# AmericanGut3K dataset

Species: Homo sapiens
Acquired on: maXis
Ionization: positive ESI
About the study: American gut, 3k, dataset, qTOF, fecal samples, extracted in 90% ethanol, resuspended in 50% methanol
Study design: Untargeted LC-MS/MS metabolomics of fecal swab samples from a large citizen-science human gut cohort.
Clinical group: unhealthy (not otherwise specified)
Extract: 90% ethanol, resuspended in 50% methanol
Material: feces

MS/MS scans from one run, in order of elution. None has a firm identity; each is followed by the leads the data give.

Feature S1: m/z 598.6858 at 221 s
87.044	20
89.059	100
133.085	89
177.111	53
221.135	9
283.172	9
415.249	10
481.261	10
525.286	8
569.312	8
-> Fragments with one fitting formula: 89.059 C4H9O2+, 87.044 C4H7O2+. Often a marker: 89.059 (polyethylene glycol unit); isomers are possible. Formula: undetermined. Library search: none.

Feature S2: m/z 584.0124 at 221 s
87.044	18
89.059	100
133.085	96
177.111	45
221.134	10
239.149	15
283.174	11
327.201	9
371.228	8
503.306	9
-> Fragments with one fitting formula: 89.059 C4H9O2+, 87.044 C4H7O2+. Often a marker: 89.059 (polyethylene glycol unit); isomers are possible. Formula: undetermined. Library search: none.

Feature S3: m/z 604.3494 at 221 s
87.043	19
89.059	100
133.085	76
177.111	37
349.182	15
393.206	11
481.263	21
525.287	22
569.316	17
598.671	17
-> Fragments with one fitting formula: 89.059 C4H9O2+, 87.043 C4H7O2+. Often a marker: 89.059 (polyethylene glycol unit); isomers are possible. Formula: undetermined. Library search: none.

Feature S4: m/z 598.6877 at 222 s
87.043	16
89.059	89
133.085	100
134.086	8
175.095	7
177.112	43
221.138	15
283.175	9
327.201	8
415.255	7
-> Fragments with one fitting formula: 89.059 C4H9O2+, 87.043 C4H7O2+. Often a marker: 89.059 (polyethylene glycol unit); isomers are possible. Formula: undetermined. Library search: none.

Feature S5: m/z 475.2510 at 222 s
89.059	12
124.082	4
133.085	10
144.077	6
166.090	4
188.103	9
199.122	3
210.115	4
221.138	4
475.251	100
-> Best ion formula, uncertain: C21H40NaO10+. This ion alone may not settle the call.

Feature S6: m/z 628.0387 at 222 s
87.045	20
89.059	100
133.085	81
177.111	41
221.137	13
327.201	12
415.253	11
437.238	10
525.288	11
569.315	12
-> Fragments with one fitting formula: 89.059 C4H9O2+, 87.045 C4H7O2+. Often a marker: 89.059 (polyethylene glycol unit); isomers are possible. Formula: undetermined. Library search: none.

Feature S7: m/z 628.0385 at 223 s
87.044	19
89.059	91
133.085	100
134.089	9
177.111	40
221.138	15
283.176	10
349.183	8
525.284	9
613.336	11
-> Fragments with one fitting formula: 89.059 C4H9O2+, 87.044 C4H7O2+. Often a marker: 89.059 (polyethylene glycol unit); isomers are possible. Formula: undetermined. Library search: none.

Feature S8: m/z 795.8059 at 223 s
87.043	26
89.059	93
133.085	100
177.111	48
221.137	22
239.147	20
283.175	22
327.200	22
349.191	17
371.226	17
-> Fragments with one fitting formula: 89.059 C4H9O2+, 87.043 C4H7O2+. Often a marker: 89.059 (polyethylene glycol unit); isomers are possible. Formula: undetermined. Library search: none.

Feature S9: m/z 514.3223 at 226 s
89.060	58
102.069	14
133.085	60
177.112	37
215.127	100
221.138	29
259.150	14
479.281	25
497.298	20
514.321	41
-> Likely formula C23H44O11 ([M+NH4]+, ion C23H48NO11+). Confidence 0.89.
Peak assignments: 89.060 C4H9O2+ | 133.085 C6H13O3+ | 177.112 C8H17O4+ | 215.127 C11H19O4+ | 221.138 C10H21O5+ | 514.321 precursor
Ranked candidates for C23H44O11 [M+NH4]+: O=C(O)CCCCCCCC(=O)OCCOCCOCCOCCOCCOCCOCCO (in silico) (0.18) | other (0.82)

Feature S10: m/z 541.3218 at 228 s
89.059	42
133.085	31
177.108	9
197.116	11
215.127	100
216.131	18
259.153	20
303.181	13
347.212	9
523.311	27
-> Best ion formula, uncertain: C25H49O12+. Confidence 0.71.
Peak assignments: 89.059 C4H9O2+ | 133.085 C6H13O3+ | 197.116 C11H17O3+ | 215.127 C11H19O4+ | 259.153 C13H23O5+ | 303.181 C15H27O6+ | 523.311 C25H47O11+ loss of H2O
Ranked candidates for C25H48O12 [M+H]+: O=C(O)CCCCCCCC(=O)OCCOCCOCCOCCOCCOCCOCCOCCO (in silico) (0.17) | other (0.83)

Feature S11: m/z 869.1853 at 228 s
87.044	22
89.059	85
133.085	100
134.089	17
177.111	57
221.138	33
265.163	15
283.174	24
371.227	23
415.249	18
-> Fragments with one fitting formula: 89.059 C4H9O2+, 87.044 C4H7O2+. Often a marker: 89.059 (polyethylene glycol unit); isomers are possible. Formula: undetermined. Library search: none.

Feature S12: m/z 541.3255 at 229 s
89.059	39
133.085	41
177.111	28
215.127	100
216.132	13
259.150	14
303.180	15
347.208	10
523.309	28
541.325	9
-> Best ion formula, uncertain: C25H49O12+. A better scan would help confirm this. Confidence 0.66.
Peak assignments: 89.059 C4H9O2+ | 133.085 C6H13O3+ | 177.111 C8H17O4+ | 215.127 C11H19O4+ | 303.180 C15H27O6+ | 523.309 C25H47O11+ loss of H2O | 541.325 precursor
Ranked candidates for C25H48O12 [M+H]+: O=C(O)CCCCCCCC(=O)OCCOCCOCCOCCOCCOCCOCCOCCO (in silico) (0.12) | other (0.88)

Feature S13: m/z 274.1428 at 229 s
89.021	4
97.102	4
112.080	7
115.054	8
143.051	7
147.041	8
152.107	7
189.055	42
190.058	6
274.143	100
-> Likely formula C16H19NO3 ([M+H]+, ion C16H20NO3+). A better scan would help confirm this. Confidence 0.75.
Peak assignments: 115.054 C9H7+ | 152.107 C9H14NO+ | 189.055 C11H9O3+ loss of C5H11N | 274.143 precursor
Ranked candidates for C16H19NO3 [M+H]+: O=C(C=CC=Cc1ccc(O)c(O)c1)N1CCCCC1 (0.13) | other (0.87)

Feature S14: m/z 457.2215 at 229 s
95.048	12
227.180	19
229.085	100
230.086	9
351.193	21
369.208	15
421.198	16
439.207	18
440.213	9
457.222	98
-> Best ion formula, uncertain: C26H33O7+. Confidence 0.83.
Peak assignments: 95.048 C6H7O+ | 227.180 C17H23+ | 229.085 C14H13O3+ | 351.193 C23H27O3+ | 369.208 C23H29O4+ loss of C3H4O3 | 421.198 C26H29O5+ loss of 2 H2O | 457.222 precursor

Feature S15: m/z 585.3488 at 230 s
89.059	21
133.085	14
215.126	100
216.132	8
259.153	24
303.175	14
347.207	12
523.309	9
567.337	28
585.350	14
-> Likely formula C27H52O13 ([M+H]+, ion C27H53O13+). Confidence 0.91.
Peak assignments: 89.059 C4H9O2+ | 133.085 C6H13O3+ | 259.153 C13H23O5+ | 303.175 C22H23O+ | 347.207 C17H31O7+ | 523.309 C25H47O11+ loss of C2H6O2 | 567.337 C27H51O12+ loss of H2O | 585.350 precursor
Ranked candidates for C27H52O13 [M+H]+: O=C(O)CCCCCCCC(=O)OCCOCCOCCOCCOCCOCCOCCOCCOCCO (in silico) (0.17) | O=C(CCCCCCCC(=O)OCCOCCOCCOCCOCCO)OCCOCCOCCOCCO (in silico) (0.04) | other (0.79)
